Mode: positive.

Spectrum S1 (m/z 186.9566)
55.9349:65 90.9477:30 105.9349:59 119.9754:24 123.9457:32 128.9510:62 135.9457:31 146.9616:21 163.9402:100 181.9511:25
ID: Reads as inorganic or metal-containing ion. Estimated probability 0.80. RT 76 s.

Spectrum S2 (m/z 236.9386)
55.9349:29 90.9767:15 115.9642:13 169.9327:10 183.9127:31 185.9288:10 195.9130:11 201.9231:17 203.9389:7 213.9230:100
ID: Reads as inorganic or metal-containing ion. Estimated probability 0.80. RT 76 s.

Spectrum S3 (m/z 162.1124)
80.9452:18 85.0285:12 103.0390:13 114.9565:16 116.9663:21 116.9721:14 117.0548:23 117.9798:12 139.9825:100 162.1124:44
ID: The ion is C7H16NO3+. Much of the strong signal is not assigned to this ion. RT 73 s.

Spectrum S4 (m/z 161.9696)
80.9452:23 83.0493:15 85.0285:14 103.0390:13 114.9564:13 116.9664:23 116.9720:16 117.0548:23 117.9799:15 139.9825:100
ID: Reads as inorganic or metal-containing ion. Estimated probability 0.80. RT 77 s.

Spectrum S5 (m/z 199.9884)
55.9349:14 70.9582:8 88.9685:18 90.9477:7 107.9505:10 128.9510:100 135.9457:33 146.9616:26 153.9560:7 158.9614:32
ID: Reads as inorganic or metal-containing ion. Estimated probability 0.80. RT 75 s.

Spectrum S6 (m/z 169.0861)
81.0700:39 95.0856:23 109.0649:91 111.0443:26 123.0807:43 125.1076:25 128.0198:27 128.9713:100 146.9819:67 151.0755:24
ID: Ion C9H13O3+, likely [M+H]+ of C9H12O3; structure open. RT 76 s.

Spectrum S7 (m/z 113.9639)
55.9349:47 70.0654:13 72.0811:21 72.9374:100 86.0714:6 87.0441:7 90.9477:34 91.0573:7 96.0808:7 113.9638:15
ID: Likely iron adduct ion: FeC2H4NO+. Estimated probability 0.97. RT 79 s.

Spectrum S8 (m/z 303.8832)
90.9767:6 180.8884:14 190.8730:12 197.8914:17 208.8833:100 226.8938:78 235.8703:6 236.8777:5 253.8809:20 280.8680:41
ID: Reads as inorganic or metal-containing ion. Estimated probability 0.80. RT 74 s.

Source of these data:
Organism: Homo sapiens
Mass spectrometer: Q Exactive
Study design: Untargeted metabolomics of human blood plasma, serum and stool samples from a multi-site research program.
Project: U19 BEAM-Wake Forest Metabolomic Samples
Tags: Serum, Plasma, Fecal
